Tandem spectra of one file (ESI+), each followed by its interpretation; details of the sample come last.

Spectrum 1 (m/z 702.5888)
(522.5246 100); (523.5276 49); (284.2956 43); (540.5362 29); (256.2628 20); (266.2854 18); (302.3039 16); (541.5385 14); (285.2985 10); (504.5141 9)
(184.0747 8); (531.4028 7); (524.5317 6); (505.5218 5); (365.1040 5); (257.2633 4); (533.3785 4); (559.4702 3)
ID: Tentatively the lipid HexCer 34:0;O2 (C40H79NO8, [M+H]+). tR 10.6 min.
Assigned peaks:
- 256.2628: C16H34NO+
- 266.2854: C18H36N+
- 284.2956: C18H38NO+
- 504.5141: C34H66NO+ (C6H14O7 lost)
- 522.5246: C34H68NO2+ (C6H12O6 lost)
- 540.5362: C34H70NO3+ (C6H10O5 lost)

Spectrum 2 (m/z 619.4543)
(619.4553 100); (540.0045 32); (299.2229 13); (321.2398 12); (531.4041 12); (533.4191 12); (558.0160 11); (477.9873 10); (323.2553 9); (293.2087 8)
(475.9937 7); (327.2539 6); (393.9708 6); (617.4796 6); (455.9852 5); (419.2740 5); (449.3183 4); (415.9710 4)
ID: Likely formula C35H64O7 ([M+Na]+, ion C35H64NaO7+). tR 10.7 min.

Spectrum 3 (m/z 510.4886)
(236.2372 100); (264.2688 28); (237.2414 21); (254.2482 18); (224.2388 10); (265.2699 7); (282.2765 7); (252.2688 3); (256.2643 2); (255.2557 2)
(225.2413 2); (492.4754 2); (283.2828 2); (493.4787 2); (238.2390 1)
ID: Tentatively the lipid Cer 32:1;O2 (C32H63NO3, [M+H]+). tR 10.7 min.
Assigned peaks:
- 236.2372: C16H30N+
- 254.2482: C16H32NO+
- 264.2688: C18H34N+

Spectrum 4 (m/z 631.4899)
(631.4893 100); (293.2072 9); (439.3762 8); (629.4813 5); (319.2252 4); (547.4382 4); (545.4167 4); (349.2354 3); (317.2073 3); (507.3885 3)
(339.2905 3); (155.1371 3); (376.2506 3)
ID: Composition C37H68NaO6+; not identified further. Likely class: Glycerolipids. A better scan would help confirm this. tR 10.9 min.
Assigned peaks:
- 319.2252: C18H32NaO3+
- 339.2905: C21H39O3+
- 349.2354: C19H34NaO4+
- 439.3762: C25H52NaO4+ (C12H16O2 lost)
- 545.4167: C32H58NaO5+ (C5H10O lost)
- 547.4382: C34H59O5+ (C3H9NaO lost)
- 631.4893: C37H68NaO6+ (precursor)

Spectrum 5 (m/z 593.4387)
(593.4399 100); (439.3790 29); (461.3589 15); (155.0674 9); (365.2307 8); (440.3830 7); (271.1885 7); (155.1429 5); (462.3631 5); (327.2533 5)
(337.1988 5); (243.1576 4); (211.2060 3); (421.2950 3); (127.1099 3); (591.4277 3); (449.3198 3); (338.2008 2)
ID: Ion formula probably C33H62NaO7+. tR 10.9 min.
Assigned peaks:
- 155.0674: C6H12NaO3+
- 155.1429: C10H19O+
- 211.2060: C14H27O+
- 243.1576: C11H24NaO4+
- 271.1885: C13H28NaO4+
- 327.2533: C19H35O4+
- 337.1988: C17H30NaO5+
- 365.2307: C19H34NaO5+
- 439.3790: C27H51O4+ (C6H11NaO3 lost)
- 461.3589: C27H50NaO4+ (C6H12O3 lost)
- 593.4399: C33H62NaO7+ (precursor)

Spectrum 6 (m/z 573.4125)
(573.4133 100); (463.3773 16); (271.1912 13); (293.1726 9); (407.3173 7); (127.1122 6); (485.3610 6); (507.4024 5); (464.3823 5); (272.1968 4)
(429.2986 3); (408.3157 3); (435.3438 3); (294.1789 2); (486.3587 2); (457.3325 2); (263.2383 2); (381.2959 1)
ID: Ion formula probably C33H58NaO6+. tR 10.9 min.
Assigned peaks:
- 127.1122: C8H15O+
- 271.1912: C15H27O4+
- 293.1726: C15H26NaO4+
- 407.3173: C25H43O4+ (C8H15NaO2 lost)
- 429.2986: C25H42NaO4+ (C8H16O2 lost)
- 435.3438: C25H48NaO4+ (C8H10O2 lost)
- 485.3610: C29H50NaO4+ (C4H8O2 lost)
- 507.4024: C29H56NaO5+ (C4H2O lost)
- 573.4133: C33H58NaO6+ (precursor)

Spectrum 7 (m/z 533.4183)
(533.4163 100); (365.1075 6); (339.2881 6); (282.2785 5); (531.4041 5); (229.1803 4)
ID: Ion formula probably C31H58NaO5+. tR 10.9 min.

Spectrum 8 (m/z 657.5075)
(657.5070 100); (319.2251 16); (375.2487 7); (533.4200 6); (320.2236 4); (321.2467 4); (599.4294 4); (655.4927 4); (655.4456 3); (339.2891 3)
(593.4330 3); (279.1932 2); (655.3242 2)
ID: Ion formula probably C39H70NaO6+. tR 10.9 min.
Assigned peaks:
- 279.1932: C15H28NaO3+
- 319.2251: C18H32NaO3+
- 339.2891: C21H39O3+
- 599.4294: C35H60NaO6+ (C4H10 lost)
- 657.5070: C39H70NaO6+ (precursor)

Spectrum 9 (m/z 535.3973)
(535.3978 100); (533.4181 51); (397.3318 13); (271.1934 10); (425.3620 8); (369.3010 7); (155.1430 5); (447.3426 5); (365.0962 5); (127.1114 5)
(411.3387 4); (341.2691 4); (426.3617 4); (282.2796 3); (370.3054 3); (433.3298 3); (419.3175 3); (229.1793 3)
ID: Composition C30H56NaO6+; not identified further. A better scan would help confirm this. tR 10.9 min.

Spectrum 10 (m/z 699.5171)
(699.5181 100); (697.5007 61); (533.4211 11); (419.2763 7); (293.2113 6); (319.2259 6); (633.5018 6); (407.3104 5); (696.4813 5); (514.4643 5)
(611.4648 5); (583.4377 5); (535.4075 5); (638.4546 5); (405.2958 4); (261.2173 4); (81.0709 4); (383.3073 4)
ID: Tentative formulas, best first: C38H71N2O9+ 0.16. tR 11.0 min.

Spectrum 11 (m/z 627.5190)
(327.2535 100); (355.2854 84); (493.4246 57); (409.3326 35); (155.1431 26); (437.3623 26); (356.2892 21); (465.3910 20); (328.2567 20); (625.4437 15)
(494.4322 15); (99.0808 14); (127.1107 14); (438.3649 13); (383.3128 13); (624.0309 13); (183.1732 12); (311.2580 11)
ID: By mass alone: 155.1431 C10H19O+, 99.0808 C6H11O+. tR 11.0 min.

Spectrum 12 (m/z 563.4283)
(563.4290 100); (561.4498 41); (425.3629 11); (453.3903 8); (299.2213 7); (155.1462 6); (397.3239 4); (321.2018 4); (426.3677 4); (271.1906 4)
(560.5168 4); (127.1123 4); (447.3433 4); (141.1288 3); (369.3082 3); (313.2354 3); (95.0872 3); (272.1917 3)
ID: Composition C32H60NaO6+; not identified further. A better scan would help confirm this. tR 11.4 min.

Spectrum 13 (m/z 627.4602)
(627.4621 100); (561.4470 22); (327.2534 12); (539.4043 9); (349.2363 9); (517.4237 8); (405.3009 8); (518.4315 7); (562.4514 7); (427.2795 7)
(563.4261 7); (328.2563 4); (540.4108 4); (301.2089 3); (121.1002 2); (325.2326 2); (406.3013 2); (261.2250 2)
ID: Composition C37H64NaO6+; not identified further. tR 11.4 min.

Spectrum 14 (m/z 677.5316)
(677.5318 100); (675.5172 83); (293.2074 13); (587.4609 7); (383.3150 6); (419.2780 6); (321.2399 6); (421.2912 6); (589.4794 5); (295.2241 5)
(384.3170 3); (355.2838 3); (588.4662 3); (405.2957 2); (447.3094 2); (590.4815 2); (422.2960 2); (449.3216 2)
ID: Ion formula probably C39H74NaO7+. tR 11.6 min.

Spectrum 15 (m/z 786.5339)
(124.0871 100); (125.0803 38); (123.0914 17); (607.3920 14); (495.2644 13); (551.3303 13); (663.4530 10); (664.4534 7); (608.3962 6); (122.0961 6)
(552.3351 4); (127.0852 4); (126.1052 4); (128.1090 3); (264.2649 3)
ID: By mass alone: 124.0871 C6H10N3+, 123.0914 C7H11N2+, 122.0961 C8H12N+. tR 11.7 min.

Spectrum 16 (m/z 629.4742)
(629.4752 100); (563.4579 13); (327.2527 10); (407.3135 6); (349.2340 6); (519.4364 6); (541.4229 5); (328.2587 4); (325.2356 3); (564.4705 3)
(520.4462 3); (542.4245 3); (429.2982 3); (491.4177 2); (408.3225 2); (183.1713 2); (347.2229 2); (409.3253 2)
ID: Composition C37H66NaO6+; not identified further. Likely class: Glycerolipids. tR 11.8 min.
Assigned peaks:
- 325.2356: C17H34NaO4+
- 327.2527: C19H35O4+
- 347.2229: C21H31O4+
- 349.2340: C19H34NaO4+
- 407.3135: C23H44NaO4+
- 429.2982: C25H42NaO4+
- 541.4229: C33H58NaO4+ (C4H8O2 lost)
- 629.4752: C37H66NaO6+ (precursor)

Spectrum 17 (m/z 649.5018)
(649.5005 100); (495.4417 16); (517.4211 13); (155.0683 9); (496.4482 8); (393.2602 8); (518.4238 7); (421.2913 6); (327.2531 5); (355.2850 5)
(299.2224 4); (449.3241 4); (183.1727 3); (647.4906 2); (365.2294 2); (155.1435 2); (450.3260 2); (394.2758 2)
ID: Ion formula probably C37H70NaO7+. tR 11.9 min.
Assigned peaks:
- 155.0683: C6H12NaO3+
- 155.1435: C10H19O+
- 299.2224: C17H31O4+
- 327.2531: C19H35O4+
- 355.2850: C21H39O4+
- 365.2294: C19H34NaO5+
- 393.2602: C21H38NaO5+
- 421.2913: C23H42NaO5+
- 449.3241: C25H46NaO5+
- 495.4417: C31H59O4+ (C6H11NaO3 lost)
- 517.4211: C31H58NaO4+ (C6H12O3 lost)
- 649.5005: C37H70NaO7+ (precursor)

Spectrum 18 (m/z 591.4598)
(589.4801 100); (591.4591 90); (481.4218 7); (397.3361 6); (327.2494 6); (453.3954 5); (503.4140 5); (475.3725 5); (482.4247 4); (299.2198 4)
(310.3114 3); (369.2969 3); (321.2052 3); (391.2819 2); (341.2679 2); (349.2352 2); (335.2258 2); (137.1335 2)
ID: Ion formula probably C34H64NaO6+. tR 12.0 min.

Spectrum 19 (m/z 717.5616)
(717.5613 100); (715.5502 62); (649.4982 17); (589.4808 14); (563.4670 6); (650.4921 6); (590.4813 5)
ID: Neutral losses: C5H8 to 649.4982. Tentative formulas, best first: C39H77N2O9+ 0.12. tR 12.0 min.

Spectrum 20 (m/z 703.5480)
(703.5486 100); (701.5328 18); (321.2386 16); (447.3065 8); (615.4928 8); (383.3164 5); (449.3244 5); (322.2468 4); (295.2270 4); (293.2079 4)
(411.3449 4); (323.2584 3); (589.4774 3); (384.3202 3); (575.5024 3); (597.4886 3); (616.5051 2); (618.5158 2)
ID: Ion formula probably C41H76NaO7+. tR 12.1 min.

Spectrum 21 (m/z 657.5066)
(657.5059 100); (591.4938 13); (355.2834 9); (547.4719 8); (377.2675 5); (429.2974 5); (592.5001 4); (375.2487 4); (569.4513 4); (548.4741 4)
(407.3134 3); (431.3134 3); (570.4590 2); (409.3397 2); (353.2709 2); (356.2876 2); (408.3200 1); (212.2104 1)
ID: Composition C39H70NaO6+; not identified further. tR 12.5 min.

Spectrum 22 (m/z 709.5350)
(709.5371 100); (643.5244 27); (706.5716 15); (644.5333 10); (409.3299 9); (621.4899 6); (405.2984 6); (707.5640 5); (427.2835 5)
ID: Ion formula probably C43H74NaO6+. A better scan would help confirm this. tR 12.6 min.

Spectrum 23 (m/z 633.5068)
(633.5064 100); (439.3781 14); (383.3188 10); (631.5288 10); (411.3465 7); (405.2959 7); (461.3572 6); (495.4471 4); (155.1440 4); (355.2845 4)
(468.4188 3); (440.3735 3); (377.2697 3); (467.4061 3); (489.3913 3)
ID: Composition C37H70NaO6+; not identified further. A better scan would help confirm this. tR 13.0 min.

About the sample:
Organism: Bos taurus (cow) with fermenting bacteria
Instrument: maXis
Sample: brand: homemade (Horizon milk + Voskos yogurt); extract: ethanol-water (19:1); material: milk with yogurt culture; method: C18 reverse phase, positive ESI, maXis Impact
Study: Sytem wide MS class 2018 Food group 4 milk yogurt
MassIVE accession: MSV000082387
